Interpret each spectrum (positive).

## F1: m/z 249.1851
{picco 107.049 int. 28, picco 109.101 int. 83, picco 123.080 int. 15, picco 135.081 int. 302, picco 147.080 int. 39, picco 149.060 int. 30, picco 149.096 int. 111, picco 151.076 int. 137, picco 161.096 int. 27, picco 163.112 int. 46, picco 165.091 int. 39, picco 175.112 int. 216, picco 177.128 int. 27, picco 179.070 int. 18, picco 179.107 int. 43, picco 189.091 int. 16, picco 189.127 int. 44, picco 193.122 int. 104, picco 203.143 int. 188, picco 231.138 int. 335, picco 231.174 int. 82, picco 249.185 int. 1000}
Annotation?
Ion C16H25O2+, likely [M+H]+ of C16H24O2; structure open. Eluted at 9.7 min.
Peak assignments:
m/z 249.185 C16H25O2+ precursor
m/z 231.174 C16H23O+ (H2O lost)
m/z 203.143 C14H19O+ (C2H6O lost)
m/z 193.122 C12H17O2+ (C4H8 lost)
m/z 189.127 C13H17O+ (C3H8O lost)
m/z 179.107 C11H15O2+ (C5H10 lost)
m/z 177.128 C12H17O+ (C4H8O lost)
m/z 175.112 C12H15O+ (C4H10O lost)
m/z 165.091 C10H13O2+ (C6H12 lost)
m/z 163.112 C11H15O+ (C5H10O lost)
m/z 161.096 C11H13O+ (C5H12O lost)
m/z 151.076 C9H11O2+ (C7H14 lost)
m/z 149.096 C10H13O+ (C6H12O lost)
m/z 149.060 C9H9O2+ (C7H16 lost)
m/z 147.080 C10H11O+ (C6H14O lost)
m/z 135.081 C9H11O+ (C7H14O lost)
m/z 123.080 C8H11O+ (C8H14O lost)
m/z 109.101 C8H13+ (C8H12O2 lost)
m/z 107.049 C7H7O+ (C9H18O lost)

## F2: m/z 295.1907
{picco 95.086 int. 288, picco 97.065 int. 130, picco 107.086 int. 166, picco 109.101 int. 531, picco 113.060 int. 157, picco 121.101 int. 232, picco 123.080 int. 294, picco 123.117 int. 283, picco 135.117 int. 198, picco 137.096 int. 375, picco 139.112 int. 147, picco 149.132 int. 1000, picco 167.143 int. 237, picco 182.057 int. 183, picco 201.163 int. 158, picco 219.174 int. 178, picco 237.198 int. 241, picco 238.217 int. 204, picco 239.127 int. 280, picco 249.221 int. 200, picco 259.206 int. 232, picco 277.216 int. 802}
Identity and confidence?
Ion C17H27O4+, likely [M+H]+ of C17H26O4; structure open. Eluted at 9.7 min.
Peak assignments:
m/z 239.127 C13H19O4+ (C4H8 lost)
m/z 219.174 C15H23O+ (C2H4O3 lost)
m/z 201.163 C15H21+ (C2H6O4 lost)
m/z 182.057 C9H10O4+•
m/z 167.143 C11H19O+ (C6H8O3 lost)
m/z 149.132 C11H17+ (C6H10O4 lost)
m/z 139.112 C9H15O+ (C8H12O3 lost)
m/z 137.096 C9H13O+ (C8H14O3 lost)
m/z 135.117 C10H15+ (C7H12O4 lost)
m/z 123.117 C9H15+ (C8H12O4 lost)
m/z 123.080 C8H11O+ (C9H16O3 lost)
m/z 121.101 C9H13+ (C8H14O4 lost)
m/z 113.060 C6H9O2+ (C11H18O2 lost)
m/z 109.101 C8H13+ (C9H14O4 lost)
m/z 107.086 C8H11+ (C9H16O4 lost)
m/z 97.065 C6H9O+ (C11H18O3 lost)
m/z 95.086 C7H11+

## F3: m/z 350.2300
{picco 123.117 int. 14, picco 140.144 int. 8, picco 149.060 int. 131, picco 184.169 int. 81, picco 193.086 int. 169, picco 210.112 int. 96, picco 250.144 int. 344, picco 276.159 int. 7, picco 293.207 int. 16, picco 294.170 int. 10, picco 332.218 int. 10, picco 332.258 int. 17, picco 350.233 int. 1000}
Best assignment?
Ion C20H32NO4+, likely [M+H]+ of C20H31NO4; structure open. Eluted at 9.7 min.
Ranked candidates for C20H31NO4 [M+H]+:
CC(=O)c1ccc(OCC(O)CN2C(C)(C)CC(O)CC2(C)C)cc1 (0.15)
CC(=O)c1ccccc1OCC(O)CN1C(C)(C)CC(O)CC1(C)C (0.05)
something else (0.80)
Peak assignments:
m/z 350.233 C20H32NO4+ precursor
m/z 250.144 C14H20NO3+ (C6H12O lost)
m/z 210.112 C11H16NO3+ (C9H16O lost)
m/z 193.086 C11H13O3+ (C9H19NO lost)
m/z 184.169 C11H22NO+ (C9H10O3 lost)
m/z 149.060 C9H9O2+
m/z 123.117 C9H15+

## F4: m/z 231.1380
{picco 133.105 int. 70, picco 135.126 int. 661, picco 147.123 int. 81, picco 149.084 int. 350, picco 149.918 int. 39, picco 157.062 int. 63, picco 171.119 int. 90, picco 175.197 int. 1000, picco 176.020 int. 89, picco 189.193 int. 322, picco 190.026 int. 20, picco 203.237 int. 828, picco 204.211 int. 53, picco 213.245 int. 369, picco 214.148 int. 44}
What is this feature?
Composition C15H19O2+; not identified further. A better scan would help confirm this. Much of the strong signal is not assigned to this ion. Eluted at 9.8 min.

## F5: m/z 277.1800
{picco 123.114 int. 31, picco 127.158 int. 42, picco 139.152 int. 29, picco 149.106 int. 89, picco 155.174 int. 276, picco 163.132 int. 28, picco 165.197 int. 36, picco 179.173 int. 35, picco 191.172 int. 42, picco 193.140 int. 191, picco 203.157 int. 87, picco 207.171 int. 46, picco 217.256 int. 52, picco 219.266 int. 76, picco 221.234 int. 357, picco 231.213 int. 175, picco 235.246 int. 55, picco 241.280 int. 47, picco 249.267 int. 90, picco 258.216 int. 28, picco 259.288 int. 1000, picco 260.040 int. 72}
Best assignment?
Ion formula probably C17H25O3+. A better scan would help confirm this. Much of the strong signal is not assigned to this ion. Eluted at 9.8 min.

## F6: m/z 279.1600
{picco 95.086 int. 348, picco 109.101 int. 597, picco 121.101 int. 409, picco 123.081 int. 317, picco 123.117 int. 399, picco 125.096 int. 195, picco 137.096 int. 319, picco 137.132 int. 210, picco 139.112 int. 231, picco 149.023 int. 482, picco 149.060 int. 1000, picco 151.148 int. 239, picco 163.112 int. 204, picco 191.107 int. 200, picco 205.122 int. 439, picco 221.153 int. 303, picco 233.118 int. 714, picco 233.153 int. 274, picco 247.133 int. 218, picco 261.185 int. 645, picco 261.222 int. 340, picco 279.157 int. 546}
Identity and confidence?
Ion formula probably C16H23O4+. A better scan would help confirm this. Eluted at 9.8 min.
Peak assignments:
m/z 279.157 C16H23O4+ precursor
m/z 247.133 C15H19O3+ (CH4O lost)
m/z 233.153 C15H21O2+ (CH2O2 lost)
m/z 233.118 C14H17O3+ (C2H6O lost)
m/z 221.153 C14H21O2+ (C2H2O2 lost)
m/z 205.122 C13H17O2+ (C3H6O2 lost)
m/z 191.107 C12H15O2+ (C4H8O2 lost)
m/z 163.112 C11H15O+ (C5H8O3 lost)
m/z 151.148 C11H19+ (C5H4O4 lost)
m/z 149.060 C9H9O2+ (C7H14O2 lost)
m/z 149.023 C8H5O3+ (C8H18O lost)
m/z 139.112 C9H15O+ (C7H8O3 lost)
m/z 137.132 C10H17+ (C6H6O4 lost)
m/z 137.096 C9H13O+ (C7H10O3 lost)
m/z 125.096 C8H13O+ (C8H10O3 lost)
m/z 123.117 C9H15+ (C7H8O4 lost)
m/z 123.081 C8H11O+ (C8H12O3 lost)
m/z 121.101 C9H13+ (C7H10O4 lost)
m/z 109.101 C8H13+ (C8H10O4 lost)
m/z 95.086 C7H11+ (C9H12O4 lost)

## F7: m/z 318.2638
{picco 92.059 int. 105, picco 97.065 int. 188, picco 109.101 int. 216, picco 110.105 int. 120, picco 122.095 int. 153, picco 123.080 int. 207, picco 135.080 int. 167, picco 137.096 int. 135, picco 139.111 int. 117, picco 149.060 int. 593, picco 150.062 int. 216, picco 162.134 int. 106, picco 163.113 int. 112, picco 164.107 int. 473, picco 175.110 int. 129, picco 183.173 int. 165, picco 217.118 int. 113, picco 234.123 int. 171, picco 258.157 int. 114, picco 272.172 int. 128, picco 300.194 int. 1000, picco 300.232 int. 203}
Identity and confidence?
Fragments with one fitting formula: 109.101 C8H13+. No formula scored well. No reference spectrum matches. Eluted at 9.9 min.

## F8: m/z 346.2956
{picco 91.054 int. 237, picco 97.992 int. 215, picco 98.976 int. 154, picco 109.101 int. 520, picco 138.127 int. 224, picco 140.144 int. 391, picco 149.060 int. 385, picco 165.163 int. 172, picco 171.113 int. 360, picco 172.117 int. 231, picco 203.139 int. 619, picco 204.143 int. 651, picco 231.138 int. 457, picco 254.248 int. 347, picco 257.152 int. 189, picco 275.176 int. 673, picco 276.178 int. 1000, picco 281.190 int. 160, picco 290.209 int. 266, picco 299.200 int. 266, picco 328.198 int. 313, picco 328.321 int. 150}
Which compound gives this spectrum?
Fragments with one fitting formula: 140.144 C9H18N+, 138.127 C9H16N+, 109.101 C8H13+, 91.054 C7H7+. Often a marker: 91.054 (benzyl or tropylium); isomers are possible. No formula scored well. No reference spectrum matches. Eluted at 9.9 min.

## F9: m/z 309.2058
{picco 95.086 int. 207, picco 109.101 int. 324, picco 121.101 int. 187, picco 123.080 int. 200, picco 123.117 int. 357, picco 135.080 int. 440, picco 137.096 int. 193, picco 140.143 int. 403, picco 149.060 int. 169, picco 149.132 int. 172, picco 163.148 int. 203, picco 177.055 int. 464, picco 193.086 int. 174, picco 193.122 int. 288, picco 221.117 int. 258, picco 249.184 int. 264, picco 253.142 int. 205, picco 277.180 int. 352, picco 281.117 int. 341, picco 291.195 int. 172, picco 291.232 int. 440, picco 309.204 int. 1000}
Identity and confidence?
Ion formula probably C18H29O4+. A better scan would help confirm this. Eluted at 10.0 min.
Peak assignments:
m/z 309.204 C18H29O4+ precursor
m/z 291.195 C18H27O3+ (H2O lost)
m/z 277.180 C17H25O3+ (CH4O lost)
m/z 253.142 C14H21O4+ (C4H8 lost)
m/z 249.184 C16H25O2+ (C2H4O2 lost)
m/z 221.117 C13H17O3+ (C5H12O lost)
m/z 193.122 C12H17O2+ (C6H12O2 lost)
m/z 193.086 C11H13O3+ (C7H16O lost)
m/z 163.148 C12H19+ (C6H10O4 lost)
m/z 149.132 C11H17+ (C7H12O4 lost)
m/z 149.060 C9H9O2+ (C9H20O2 lost)
m/z 137.096 C9H13O+ (C9H16O3 lost)
m/z 135.080 C9H11O+ (C9H18O3 lost)
m/z 123.117 C9H15+ (C9H14O4 lost)
m/z 123.080 C8H11O+ (C10H18O3 lost)
m/z 121.101 C9H13+ (C9H16O4 lost)
m/z 109.101 C8H13+
m/z 95.086 C7H11+

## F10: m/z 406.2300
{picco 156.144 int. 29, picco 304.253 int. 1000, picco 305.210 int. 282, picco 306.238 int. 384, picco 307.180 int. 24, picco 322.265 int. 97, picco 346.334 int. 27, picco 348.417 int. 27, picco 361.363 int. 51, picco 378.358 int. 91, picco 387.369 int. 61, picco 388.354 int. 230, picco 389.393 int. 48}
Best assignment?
Composition C21H32N3O5+; not identified further. A better scan would help confirm this. Eluted at 10.0 min.

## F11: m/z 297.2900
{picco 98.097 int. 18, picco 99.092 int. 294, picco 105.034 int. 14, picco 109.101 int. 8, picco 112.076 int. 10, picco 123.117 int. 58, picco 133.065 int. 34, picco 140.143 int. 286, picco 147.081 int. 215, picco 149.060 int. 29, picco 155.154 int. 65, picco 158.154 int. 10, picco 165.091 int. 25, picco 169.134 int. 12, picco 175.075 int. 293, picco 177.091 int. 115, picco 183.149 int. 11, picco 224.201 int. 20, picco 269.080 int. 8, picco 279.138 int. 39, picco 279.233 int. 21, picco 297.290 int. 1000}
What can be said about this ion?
Ion C18H37N2O+, likely [M+H]+ of C18H36N2O; structure open. Eluted at 10.1 min.
Ranked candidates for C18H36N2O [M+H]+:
N-(2,2,6,6-tetramethylpiperidin-4-yl)nonanamide, CCCCCCCCC(=O)NC1CC(C)(C)NC(C)(C)C1 (0.16)
CC1(C)CC(OC2CC(C)(C)NC(C)(C)C2)CC(C)(C)N1 (0.14)
CC1(C)CCCC(C)(C)N1N1C(C)(C)CC(O)CC1(C)C (0.10)
something else (0.60)
Peak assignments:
m/z 297.290 C18H37N2O+ precursor
m/z 224.201 C14H26NO+ (C4H11N lost)
m/z 169.134 C9H17N2O+ (C9H20 lost)
m/z 155.154 C9H19N2+ (C9H18O lost)
m/z 140.143 C9H18N+ (C9H19NO lost)
m/z 123.117 C9H15+ (C9H22N2O lost)
m/z 99.092 C5H11N2+ (C13H26O lost)
m/z 98.097 C6H12N+ (C12H25NO lost)

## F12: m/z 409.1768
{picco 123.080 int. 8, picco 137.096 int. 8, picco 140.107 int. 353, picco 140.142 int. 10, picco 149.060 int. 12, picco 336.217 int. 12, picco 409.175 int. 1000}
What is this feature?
Candidate ion formulas, none certain: C23H25N2O5+, score 0.11; C23H26ClN4O+, score 0.10. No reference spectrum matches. Eluted at 10.1 min.

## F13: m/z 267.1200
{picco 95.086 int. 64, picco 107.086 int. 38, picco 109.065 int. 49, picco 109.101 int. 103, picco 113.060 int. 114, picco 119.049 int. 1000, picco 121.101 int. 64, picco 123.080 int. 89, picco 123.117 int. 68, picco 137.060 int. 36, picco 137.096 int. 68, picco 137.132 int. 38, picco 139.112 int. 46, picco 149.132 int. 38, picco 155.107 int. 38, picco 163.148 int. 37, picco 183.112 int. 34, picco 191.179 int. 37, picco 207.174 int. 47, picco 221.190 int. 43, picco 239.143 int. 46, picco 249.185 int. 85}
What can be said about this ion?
Ion C14H19O5+, likely [M+H]+ of C14H18O5; structure open. Eluted at 10.1 min.
Peak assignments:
m/z 139.112 C9H15O+ (C5H4O4 lost)
m/z 137.096 C9H13O+ (C5H6O4 lost)
m/z 123.117 C9H15+ (C5H4O5 lost)
m/z 123.080 C8H11O+ (C6H8O4 lost)
m/z 121.101 C9H13+ (C5H6O5 lost)
m/z 119.049 C8H7O+ (C6H12O4 lost)
m/z 113.060 C6H9O2+ (C8H10O3 lost)
m/z 109.101 C8H13+ (C6H6O5 lost)
m/z 109.065 C7H9O+ (C7H10O4 lost)
m/z 95.086 C7H11+ (C7H8O5 lost)

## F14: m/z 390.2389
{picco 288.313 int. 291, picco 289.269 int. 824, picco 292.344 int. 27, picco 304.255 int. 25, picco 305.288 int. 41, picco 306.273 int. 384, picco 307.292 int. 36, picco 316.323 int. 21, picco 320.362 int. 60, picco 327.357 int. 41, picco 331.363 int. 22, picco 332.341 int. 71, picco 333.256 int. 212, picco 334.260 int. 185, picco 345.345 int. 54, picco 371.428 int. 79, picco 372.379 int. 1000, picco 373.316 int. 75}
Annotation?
Composition C21H32N3O4+; not identified further. A better scan would help confirm this. Much of the strong signal is not assigned to this ion. Eluted at 10.2 min.

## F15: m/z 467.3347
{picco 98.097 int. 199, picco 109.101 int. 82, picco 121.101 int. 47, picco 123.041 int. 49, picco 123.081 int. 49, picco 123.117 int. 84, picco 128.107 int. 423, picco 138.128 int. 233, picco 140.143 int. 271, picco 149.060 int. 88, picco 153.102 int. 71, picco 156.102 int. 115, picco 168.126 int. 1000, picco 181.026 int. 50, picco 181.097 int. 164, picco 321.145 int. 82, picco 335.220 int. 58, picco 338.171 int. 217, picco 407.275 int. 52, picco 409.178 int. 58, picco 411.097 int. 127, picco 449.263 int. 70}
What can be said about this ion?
Fragments with one fitting formula: 140.143 C9H18N+, 138.128 C9H16N+, 123.117 C9H15+, 109.101 C8H13+, 98.097 C6H12N+. No formula scored well. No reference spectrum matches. Eluted at 10.2 min.

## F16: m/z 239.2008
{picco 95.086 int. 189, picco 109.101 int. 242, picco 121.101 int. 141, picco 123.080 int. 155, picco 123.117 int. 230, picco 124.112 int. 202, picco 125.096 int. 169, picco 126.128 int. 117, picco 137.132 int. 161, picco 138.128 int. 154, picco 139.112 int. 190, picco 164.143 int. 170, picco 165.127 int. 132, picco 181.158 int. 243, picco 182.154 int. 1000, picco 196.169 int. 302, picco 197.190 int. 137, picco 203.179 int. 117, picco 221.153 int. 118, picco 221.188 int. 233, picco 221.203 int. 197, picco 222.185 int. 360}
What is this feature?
Ion C15H27O2+, likely [M+H]+ of C15H26O2; structure open. Eluted at 10.3 min.

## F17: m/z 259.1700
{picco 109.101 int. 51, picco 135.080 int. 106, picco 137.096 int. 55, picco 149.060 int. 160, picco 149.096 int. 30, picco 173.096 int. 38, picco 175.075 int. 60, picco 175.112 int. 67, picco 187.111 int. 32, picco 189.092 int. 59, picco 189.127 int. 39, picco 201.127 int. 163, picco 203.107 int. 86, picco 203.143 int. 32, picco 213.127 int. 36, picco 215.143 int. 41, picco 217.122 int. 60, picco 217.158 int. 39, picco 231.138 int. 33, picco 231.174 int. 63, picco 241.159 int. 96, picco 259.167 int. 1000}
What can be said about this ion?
Candidate ion formulas, none certain: C17H23O2+, score 0.87. Assuming C17H23O2+: fragment formulas: 241.159 C17H21O+, 231.174 C16H23O+, 231.138 C15H19O2+, 217.158 C15H21O+, 217.122 C14H17O2+, 215.143 C15H19O+, 213.127 C15H17O+, 203.143 C14H19O+, 203.107 C13H15O2+, 201.127 C14H17O+, 189.127 C13H17O+, 189.092 C12H13O2+, 187.111 C13H15O+, 175.112 C12H15O+, 175.075 C11H11O2+, 173.096 C12H13O+, 149.096 C10H13O+, 149.060 C9H9O2+, 137.096 C9H13O+, 135.080 C9H11O+, 109.101 C8H13+. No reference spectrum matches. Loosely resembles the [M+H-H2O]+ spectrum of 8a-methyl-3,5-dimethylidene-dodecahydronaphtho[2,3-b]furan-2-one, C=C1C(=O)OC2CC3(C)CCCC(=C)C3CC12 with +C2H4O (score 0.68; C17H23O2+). Eluted at 10.3 min.

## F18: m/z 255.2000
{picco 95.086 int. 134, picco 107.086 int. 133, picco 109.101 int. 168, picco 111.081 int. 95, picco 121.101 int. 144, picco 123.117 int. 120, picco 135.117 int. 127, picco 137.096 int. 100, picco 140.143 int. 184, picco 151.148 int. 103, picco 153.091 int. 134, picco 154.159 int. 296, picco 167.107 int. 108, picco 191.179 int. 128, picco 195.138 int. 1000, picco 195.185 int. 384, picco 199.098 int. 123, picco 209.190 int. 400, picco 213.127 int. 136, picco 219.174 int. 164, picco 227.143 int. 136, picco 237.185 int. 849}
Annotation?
No formula scored well. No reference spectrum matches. Eluted at 10.4 min.

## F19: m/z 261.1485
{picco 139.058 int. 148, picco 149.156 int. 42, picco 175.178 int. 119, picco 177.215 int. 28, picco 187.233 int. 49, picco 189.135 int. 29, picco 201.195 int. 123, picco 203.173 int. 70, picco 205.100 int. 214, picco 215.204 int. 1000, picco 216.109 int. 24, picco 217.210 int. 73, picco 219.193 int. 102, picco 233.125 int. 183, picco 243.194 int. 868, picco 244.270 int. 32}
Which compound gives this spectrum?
Composition C16H21O3+; not identified further. A better scan would help confirm this. Much of the strong signal is not assigned to this ion. Eluted at 10.4 min.

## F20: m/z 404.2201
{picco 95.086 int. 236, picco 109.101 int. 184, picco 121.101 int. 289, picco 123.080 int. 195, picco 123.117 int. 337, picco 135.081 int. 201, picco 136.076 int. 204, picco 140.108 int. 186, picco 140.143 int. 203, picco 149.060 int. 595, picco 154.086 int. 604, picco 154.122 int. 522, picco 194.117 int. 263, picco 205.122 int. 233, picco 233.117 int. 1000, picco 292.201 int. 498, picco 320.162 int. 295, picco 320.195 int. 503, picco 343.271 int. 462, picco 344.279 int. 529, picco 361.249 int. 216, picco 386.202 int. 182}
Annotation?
Fragments with one fitting formula: 140.143 C9H18N+, 140.108 C8H14NO+, 135.081 C9H11O+, 123.117 C9H15+, 121.101 C9H13+, 109.101 C8H13+, 95.086 C7H11+. Candidate ion formulas, none certain: C26H30NO3+, score 0.26. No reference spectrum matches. Eluted at 10.5 min.

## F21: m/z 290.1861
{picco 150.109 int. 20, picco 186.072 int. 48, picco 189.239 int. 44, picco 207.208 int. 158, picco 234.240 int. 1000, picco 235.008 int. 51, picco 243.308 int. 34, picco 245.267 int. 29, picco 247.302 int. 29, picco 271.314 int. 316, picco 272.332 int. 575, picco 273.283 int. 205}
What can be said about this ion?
Composition C16H24N3O2+; not identified further. A better scan would help confirm this. Much of the strong signal is not assigned to this ion. Eluted at 10.7 min.

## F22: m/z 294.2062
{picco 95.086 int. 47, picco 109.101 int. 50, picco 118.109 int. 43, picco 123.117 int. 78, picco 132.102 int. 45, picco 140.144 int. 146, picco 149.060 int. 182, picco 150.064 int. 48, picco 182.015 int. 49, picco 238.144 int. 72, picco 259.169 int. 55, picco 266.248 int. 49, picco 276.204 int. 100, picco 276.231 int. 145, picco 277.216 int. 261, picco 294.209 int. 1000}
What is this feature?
Precursor loses H2O + NH3 to 259.169, C4H8 to 238.144. Fragments with one fitting formula: 140.144 C9H18N+, 123.117 C9H15+, 109.101 C8H13+, 95.086 C7H11+. No formula scored well. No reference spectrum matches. Eluted at 10.9 min.

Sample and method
Organism or sample type: Homo sapiens
MS platform: LTQ Orbitrap Velos
Preparation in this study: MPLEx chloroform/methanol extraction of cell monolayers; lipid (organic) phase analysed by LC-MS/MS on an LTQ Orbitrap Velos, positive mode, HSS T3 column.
Sample: method: lipidomics LC-MS/MS positive mode, HSS T3 column, LTQ Orbitrap Velos; treatment: icMERS-CoV infection; material: primary human airway epithelial cells; time: 24 h
Study: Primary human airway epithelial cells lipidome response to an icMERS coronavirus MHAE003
